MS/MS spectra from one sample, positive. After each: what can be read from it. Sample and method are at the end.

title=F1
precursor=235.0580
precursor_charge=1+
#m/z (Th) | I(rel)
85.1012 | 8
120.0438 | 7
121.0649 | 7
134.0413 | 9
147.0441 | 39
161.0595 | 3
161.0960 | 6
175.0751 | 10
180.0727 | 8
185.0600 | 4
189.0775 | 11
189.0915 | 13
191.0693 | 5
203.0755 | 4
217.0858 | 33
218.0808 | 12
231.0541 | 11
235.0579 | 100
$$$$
Composition C10H12NaO5+; not identified further. This ion alone may not settle the call. Observed at 166 s.

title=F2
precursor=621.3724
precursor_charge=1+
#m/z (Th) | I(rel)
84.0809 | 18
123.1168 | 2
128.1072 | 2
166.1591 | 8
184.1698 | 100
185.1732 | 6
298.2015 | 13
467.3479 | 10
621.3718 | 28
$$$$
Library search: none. No formula scored well. Small ions: 166.1591 C11H20N+, 84.0809 C5H10N+. Commonly read as 84.0809 (lysine or pipecolate immonium), though other structures fit. Observed at 167 s.

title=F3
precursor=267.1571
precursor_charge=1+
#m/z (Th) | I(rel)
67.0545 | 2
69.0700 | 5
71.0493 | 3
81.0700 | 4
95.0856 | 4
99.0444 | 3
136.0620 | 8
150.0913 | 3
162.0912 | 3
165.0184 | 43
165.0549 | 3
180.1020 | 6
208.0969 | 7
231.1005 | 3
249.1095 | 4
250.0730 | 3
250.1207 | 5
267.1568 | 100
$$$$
Composition C13H24NaO4+; not identified further. This ion alone may not settle the call. Observed at 167 s.

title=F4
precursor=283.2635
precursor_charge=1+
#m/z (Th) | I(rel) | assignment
57.0702 | 71 | C4H9+
69.0701 | 80 | C5H9+
71.0856 | 60 | C5H11+
81.0699 | 61 | C6H9+
83.0856 | 74 | C6H11+
95.0492 | 80 | C6H7O+
95.0855 | 77 | C7H11+
97.0648 | 53 | C6H9O+
97.1013 | 63 | C7H13+
99.0442 | 91 | C5H7O2+
149.0962 | 54 | 
151.0755 | 95 | 
177.0900 | 99 | 
181.0497 | 100 | 
195.1018 | 50 | 
223.0959 | 58 | 
247.2422 | 51 | C18H31+ loss of 2 H2O
265.1068 | 67 | 
$$$$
Ion C18H35O2+, likely [M+H]+ of C18H34O2; structure open. (p = 0.85). Observed at 168 s.

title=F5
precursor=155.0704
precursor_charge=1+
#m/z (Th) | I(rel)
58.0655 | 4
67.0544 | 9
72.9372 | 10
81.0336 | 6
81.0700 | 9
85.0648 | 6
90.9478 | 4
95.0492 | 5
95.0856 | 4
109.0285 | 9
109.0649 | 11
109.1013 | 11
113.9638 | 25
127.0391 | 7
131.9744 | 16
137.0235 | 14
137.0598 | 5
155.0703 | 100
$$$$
Best ion formula, uncertain: C8H11O3+. Observed at 168 s.

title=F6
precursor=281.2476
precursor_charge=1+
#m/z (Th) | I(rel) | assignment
55.0546 | 15 | C4H7+
57.0702 | 13 | C4H9+
67.0544 | 12 | C5H7+
69.0701 | 32 | C5H9+
81.0700 | 23 | C6H9+
83.0856 | 31 | C6H11+
95.0856 | 25 | C7H11+
97.1013 | 29 | C7H13+
109.1013 | 17 | C8H13+
111.1171 | 14 | C8H15+
121.1013 | 10 | 
123.1169 | 11 | 
133.1012 | 14 | 
179.0341 | 100 | 
245.2267 | 22 | C18H29+ loss of 2 H2O
263.1263 | 10 | 
263.2368 | 18 | C18H31O+ loss of H2O
264.1592 | 12 | 
$$$$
Composition C18H33O2+; not identified further. Class: Fatty Acyls. (p = 1.00). Observed at 169 s.

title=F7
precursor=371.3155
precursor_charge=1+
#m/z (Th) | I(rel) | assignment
55.0546 | 7 | C4H7+
57.0702 | 15 | C4H9+
71.0857 | 25 | C5H11+
75.0442 | 6 | C3H7O2+
83.0493 | 6 | C5H7O+
89.0597 | 6 | 
101.0599 | 49 | C5H9O2+
111.0442 | 44 | C6H7O2+
121.0649 | 41 | C8H9O+
122.0684 | 9 | 
129.0548 | 73 | C6H9O3+
136.0622 | 12 | 
141.0100 | 6 | 
143.0074 | 13 | 
147.0654 | 100 | C6H11O4+
280.0920 | 11 | 
353.1358 | 10 | 
354.1283 | 11 | 
$$$$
Likely Di(2-ethylhexyl) adipate, CCCCC(CC)COC(=O)CCCCC(=O)OCC(CC)CCCC (C22H42O4, [M+H]+). Class: Fatty Acyls. (p = 0.84). Observed at 169 s.
Candidates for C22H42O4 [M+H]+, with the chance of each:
  Di(2-ethylhexyl) adipate, CCCCC(CC)COC(=O)CCCCC(=O)OCC(CC)CCCC 0.84
  not listed 0.16

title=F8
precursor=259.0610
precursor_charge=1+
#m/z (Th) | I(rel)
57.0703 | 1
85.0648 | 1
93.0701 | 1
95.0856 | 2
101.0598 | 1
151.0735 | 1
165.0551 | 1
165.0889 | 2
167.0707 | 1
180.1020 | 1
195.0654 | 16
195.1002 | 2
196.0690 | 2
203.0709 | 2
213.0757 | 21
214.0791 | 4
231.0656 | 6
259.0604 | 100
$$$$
Best ion formula, uncertain: C14H11O5+. A better scan would help confirm this. Observed at 170 s.

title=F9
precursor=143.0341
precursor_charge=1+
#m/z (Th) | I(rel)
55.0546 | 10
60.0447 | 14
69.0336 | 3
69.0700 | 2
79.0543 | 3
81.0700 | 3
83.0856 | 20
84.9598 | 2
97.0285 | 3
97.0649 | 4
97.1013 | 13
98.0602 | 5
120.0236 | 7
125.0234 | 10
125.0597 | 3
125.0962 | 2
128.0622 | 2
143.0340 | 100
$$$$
Ion C6H7O4+, likely [M+H]+ of C6H6O4; structure open. Observed at 170 s.

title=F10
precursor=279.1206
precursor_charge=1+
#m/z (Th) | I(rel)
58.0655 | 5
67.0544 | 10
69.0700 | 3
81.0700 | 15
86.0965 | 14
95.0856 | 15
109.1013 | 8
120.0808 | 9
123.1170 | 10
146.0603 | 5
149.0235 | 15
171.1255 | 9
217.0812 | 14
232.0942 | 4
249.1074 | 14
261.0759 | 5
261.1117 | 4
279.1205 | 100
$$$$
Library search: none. No formula scored well. Small ions: 120.0808 C8H10N+, 109.1013 C8H13+, 95.0856 C7H11+, 86.0965 C5H12N+, 81.0700 C6H9+, 69.0700 C5H9+, 67.0544 C5H7+, 58.0655 C3H8N+. Commonly read as 120.0808 (phenylalanine immonium), 86.0965 (leucine or isoleucine immonium), though other structures fit. Observed at 172 s.

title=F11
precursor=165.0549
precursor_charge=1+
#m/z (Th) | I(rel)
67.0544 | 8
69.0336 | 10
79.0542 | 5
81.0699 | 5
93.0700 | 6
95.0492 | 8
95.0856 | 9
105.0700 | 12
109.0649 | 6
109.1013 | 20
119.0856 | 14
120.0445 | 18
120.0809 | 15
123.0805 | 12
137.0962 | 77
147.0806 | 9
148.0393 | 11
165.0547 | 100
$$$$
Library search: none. No formula scored well. Small ions: 109.0649 C7H9O+, 105.0700 C8H9+, 95.0492 C6H7O+, 93.0700 C7H9+, 79.0542 C6H7+, 69.0336 C4H5O+, 67.0544 C5H7+. Observed at 172 s.

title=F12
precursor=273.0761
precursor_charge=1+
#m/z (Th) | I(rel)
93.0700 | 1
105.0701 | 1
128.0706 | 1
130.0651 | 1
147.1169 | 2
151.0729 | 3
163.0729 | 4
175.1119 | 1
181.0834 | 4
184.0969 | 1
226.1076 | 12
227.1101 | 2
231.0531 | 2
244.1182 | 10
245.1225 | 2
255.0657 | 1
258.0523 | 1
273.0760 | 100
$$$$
Best ion formula, uncertain: C15H13O5+. A better scan would help confirm this. Observed at 172 s.

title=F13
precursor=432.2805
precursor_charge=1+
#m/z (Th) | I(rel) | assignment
87.0441 | 6 | C4H7O2+
89.0598 | 100 | C4H9O2+
90.0630 | 2 | 
107.0705 | 2 | 
131.0706 | 2 | 
133.0861 | 68 | 
134.0892 | 3 | 
177.1123 | 23 | C8H17O4+
221.1384 | 4 | C10H21O5+
231.0543 | 3 | 
327.2014 | 3 | 
371.2278 | 2 | 
415.2539 | 29 | C18H39O10+ loss of NH3
416.2580 | 4 | 
$$$$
Likely Nonaethylene glycol, OCCOCCOCCOCCOCCOCCOCCOCCOCCO (C18H38O10, [M+NH4]+). Class: Organooxygen compounds. (p = 0.87). Observed at 173 s.
Candidates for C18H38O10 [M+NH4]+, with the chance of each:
  Nonaethylene glycol, OCCOCCOCCOCCOCCOCCOCCOCCOCCO 0.87
  not listed 0.13

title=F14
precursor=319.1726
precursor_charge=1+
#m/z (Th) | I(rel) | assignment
86.0965 | 14 | C5H12N+
132.0809 | 4 | 
136.0619 | 7 | C5H6N5+
151.0729 | 9 | 
163.0728 | 100 | C6H7N6+
165.0885 | 7 | C6H9N6+
174.0914 | 7 | 
177.0885 | 5 | 
181.0834 | 28 | 
188.0710 | 8 | 
195.0991 | 20 | 
205.0977 | 6 | 
207.0990 | 4 | C8H11N6O+
225.1096 | 69 | C8H13N6O2+ loss of C3H10O3
226.1124 | 4 | 
230.1176 | 4 | 
239.1253 | 7 | C9H15N6O2+ loss of C2H8O3
257.1358 | 5 | C9H17N6O3+ loss of C2H6O2
$$$$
Tentatively COCN(CO)c1nc(NCO)nc(N(COC)COC)n1 or a related isomer (C11H22N6O5, [M+H]+). (p = 0.52). Observed at 173 s.
Candidates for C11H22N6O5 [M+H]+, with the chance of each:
  COCN(CO)c1nc(NCO)nc(N(COC)COC)n1 0.30
  COCNc1nc(N(CO)COC)nc(N(CO)COC)n1 0.24
  not listed 0.46

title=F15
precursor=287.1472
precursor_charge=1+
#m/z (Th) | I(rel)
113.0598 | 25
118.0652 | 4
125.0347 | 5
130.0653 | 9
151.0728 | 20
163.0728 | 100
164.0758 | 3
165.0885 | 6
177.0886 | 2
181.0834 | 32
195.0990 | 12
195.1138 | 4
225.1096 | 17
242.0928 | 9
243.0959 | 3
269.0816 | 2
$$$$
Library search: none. No formula scored well. Small ions: 130.0653 C9H8N+, 125.0347 C5H5N2O2+, 113.0598 C6H9O2+. Observed at 174 s.

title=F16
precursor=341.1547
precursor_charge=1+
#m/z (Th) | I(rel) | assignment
187.0705 | 3 | 
217.0809 | 60 | C6H11N5O4+•
218.0839 | 3 | 
249.1071 | 82 | C8H14N6NaO2+ loss of C3H8O3
250.1097 | 4 | 
279.1176 | 100 | C9H16N6NaO3+ loss of C2H6O2
280.1207 | 6 | 
293.1335 | 4 | C10H18N6NaO3+ loss of CH4O2
341.1550 | 4 | precursor
$$$$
Ion C11H22N6NaO5+, likely [M+Na]+ of C11H22N6O5; structure open. (p = 0.77). Observed at 174 s.
Candidates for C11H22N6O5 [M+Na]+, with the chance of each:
  COCNc1nc(N(CO)COC)nc(N(CO)COC)n1 0.20
  COCN(CO)c1nc(NCO)nc(N(COC)COC)n1 0.17
  not listed 0.63

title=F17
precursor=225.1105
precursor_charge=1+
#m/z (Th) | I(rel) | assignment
97.0649 | 5 | C6H9O+
101.0598 | 6 | C5H9O2+
108.0444 | 8 | 
123.0805 | 8 | C8H11O+
150.0914 | 5 | 
161.0962 | 5 | 
163.0728 | 100 | C8H12NaO2+ loss of C2H6O2
165.0893 | 12 | C8H14NaO2+ loss of C2H4O2
179.0706 | 7 | 
179.1065 | 5 | 
180.1020 | 24 | 
184.0965 | 8 | 
189.0909 | 4 | 
207.0655 | 5 | 
207.0996 | 4 | C10H16NaO3+ loss of H2O
207.1374 | 3 | 
208.0969 | 13 | 
225.1101 | 17 | precursor
$$$$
Best ion formula, uncertain: C10H18NaO4+. Possibly formed in the source. (p = 0.87). Observed at 174 s.

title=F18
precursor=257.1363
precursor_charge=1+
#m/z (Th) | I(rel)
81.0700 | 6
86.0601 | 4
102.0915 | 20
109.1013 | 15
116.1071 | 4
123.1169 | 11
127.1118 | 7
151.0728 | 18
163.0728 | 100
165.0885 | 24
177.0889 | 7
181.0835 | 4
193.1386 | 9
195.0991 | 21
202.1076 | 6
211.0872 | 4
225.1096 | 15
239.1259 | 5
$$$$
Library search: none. No formula scored well. Mass differences fit CH4O to 225.1096. Small ions: 127.1118 C8H15O+, 102.0915 C5H12NO+, 81.0700 C6H9+. Observed at 174 s.

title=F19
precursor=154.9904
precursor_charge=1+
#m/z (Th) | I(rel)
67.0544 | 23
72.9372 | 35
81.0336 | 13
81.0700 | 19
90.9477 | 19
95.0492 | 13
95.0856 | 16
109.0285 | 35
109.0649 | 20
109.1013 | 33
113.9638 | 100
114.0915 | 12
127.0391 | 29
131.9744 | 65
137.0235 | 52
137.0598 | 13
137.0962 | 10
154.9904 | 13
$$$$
Reads as iron adduct ion (FeC4H7N2O+). (p = 0.93). Observed at 175 s.

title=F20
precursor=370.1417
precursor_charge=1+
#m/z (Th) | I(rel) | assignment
81.0336 | 9 | C5H5O+
83.0492 | 10 | C5H7O+
95.0492 | 20 | C6H7O+
111.0441 | 15 | C6H7O2+
120.0571 | 8 | C5H11ClN+
121.0285 | 8 | C7H5O2+
121.0649 | 100 | C8H9O+
129.0546 | 13 | C6H9O3+
133.0649 | 15 | C9H9O+
138.0914 | 10 | C8H12NO+
147.0652 | 15 | C6H11O4+
161.0597 | 13 | C10H9O2+
164.0705 | 12 | C9H10NO2+
171.0208 | 24 | C8H8ClO2+
179.0704 | 14 | C10H11O3+
308.1050 | 12 | C16H19ClNO3+ loss of C2H6O2
352.1308 | 20 | C18H23ClNO4+ loss of H2O
370.1412 | 46 | precursor
$$$$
Best ion formula, uncertain: C18H25ClNO5+. (p = 0.54). Observed at 177 s.

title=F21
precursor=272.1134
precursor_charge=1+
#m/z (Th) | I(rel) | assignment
86.0601 | 7 | C4H8NO+
95.0855 | 3 | 
128.0707 | 11 | C6H10NO2+
138.0914 | 6 | C8H12NO+
151.0742 | 3 | 
163.0728 | 53 | 
164.0775 | 5 | 
165.0888 | 5 | 
177.0889 | 3 | 
184.0971 | 8 | C9H14NO3+ loss of C3H4O3
195.0991 | 24 | 
196.1024 | 3 | 
226.1076 | 84 | C11H16NO4+ loss of CH2O2
227.1108 | 6 | 
239.1253 | 3 | 
244.1181 | 100 | C11H18NO5+ loss of CO
245.1215 | 8 | 
272.1130 | 25 | precursor
$$$$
Best ion formula, uncertain: C12H18NO6+. A better scan would help confirm this. (p = 0.86). Observed at 177 s.

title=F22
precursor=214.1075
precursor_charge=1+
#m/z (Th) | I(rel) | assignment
57.0702 | 11 | C4H9+
69.0701 | 4 | C5H9+
81.0699 | 3 | 
85.0649 | 7 | C5H9O+
86.0965 | 8 | C5H12N+
95.0856 | 4 | C7H11+
135.0443 | 3 | 
139.0745 | 3 | 
151.0731 | 4 | 
153.0548 | 3 | 
165.0547 | 3 | 
172.0969 | 100 | C8H14NO3+ loss of C2H2O
173.1004 | 5 | 
195.0653 | 18 | 
195.0920 | 9 | 
196.0687 | 5 | 
196.0965 | 7 | C10H14NO3+ loss of H2O
214.1073 | 26 | precursor
$$$$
Ion C10H16NO4+, likely [M+H]+ of C10H15NO4; structure open. (p = 0.75). Observed at 177 s.

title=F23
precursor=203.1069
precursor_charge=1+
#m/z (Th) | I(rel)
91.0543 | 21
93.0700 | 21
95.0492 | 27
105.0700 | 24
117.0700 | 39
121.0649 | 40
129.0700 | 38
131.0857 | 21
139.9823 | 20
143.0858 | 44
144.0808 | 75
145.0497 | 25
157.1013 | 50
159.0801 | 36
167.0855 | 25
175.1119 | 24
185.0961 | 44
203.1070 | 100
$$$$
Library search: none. No formula scored well. Mass differences fit H2O to 185.0961, 2 H2O to 167.0855, CH2O2 to 157.1013, C2H4O2 to 143.0858. Small ions: 157.1013 C12H13+, 144.0808 C10H10N+, 143.0858 C11H11+, 131.0857 C10H11+, 129.0700 C10H9+, 121.0649 C8H9O+, 117.0700 C9H9+, 105.0700 C8H9+, 95.0492 C6H7O+, 93.0700 C7H9+, 91.0543 C7H7+. Commonly read as 91.0543 (benzyl or tropylium), though other structures fit. Observed at 178 s.

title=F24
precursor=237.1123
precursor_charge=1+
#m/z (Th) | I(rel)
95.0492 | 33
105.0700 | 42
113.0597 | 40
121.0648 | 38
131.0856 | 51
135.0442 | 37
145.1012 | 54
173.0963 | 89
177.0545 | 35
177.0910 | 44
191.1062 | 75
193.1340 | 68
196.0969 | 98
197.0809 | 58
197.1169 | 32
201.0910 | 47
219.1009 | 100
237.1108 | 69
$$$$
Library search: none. No formula scored well. Mass differences fit H2O to 219.1009, 2 H2O to 201.0910, CH2O2 to 191.1062, CH2O2 + H2O to 173.0963. Small ions: 145.1012 C11H13+, 131.0856 C10H11+, 121.0648 C8H9O+, 113.0597 C6H9O2+, 105.0700 C8H9+, 95.0492 C6H7O+. Observed at 179 s.

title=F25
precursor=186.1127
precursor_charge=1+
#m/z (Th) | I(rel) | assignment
56.9651 | 16 | 
57.0702 | 100 | C4H9+
67.0544 | 15 | C5H7+
79.0543 | 11 | C6H7+
81.0700 | 46 | C6H9+
85.0285 | 48 | C4H5O2+
85.0648 | 24 | C5H9O+
93.0700 | 17 | C7H9+ loss of C2H7NO3
95.0856 | 15 | C7H11+ loss of C2H5NO3
102.0551 | 92 | C4H8NO2+ loss of C5H8O
102.0914 | 95 | C5H12NO+ loss of C4H4O2
107.0856 | 12 | C8H11+ loss of CH5NO3
121.1012 | 44 | 
123.0806 | 18 | C8H11O+ loss of CH5NO2
123.1169 | 15 | 
139.1120 | 10 | 
149.0961 | 13 | 
167.1068 | 32 | 
$$$$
Ion C9H16NO3+, likely [M+H]+ of C9H15NO3; structure open. (p = 0.81). Observed at 179 s.
Candidates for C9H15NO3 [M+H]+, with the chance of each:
  CC(=O)CC(=O)NC(=O)CC(C)C (in silico) 0.07
  2-methyl-N-(3-oxobutanoyl)butanamide, CCC(C)C(=O)NC(=O)CC(C)=O 0.06
  N-(3-oxobutanoyl)pentanamide, CCCCC(=O)NC(=O)CC(C)=O 0.04
  not listed 0.83

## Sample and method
Source: Alternaria
MS platform: Q Exactive
Material: fungal culture extract
Time: 3 weeks
Extract: ethyl acetate
Method: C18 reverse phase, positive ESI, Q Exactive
Data set: Chemical and Genetic Fungal Diversity
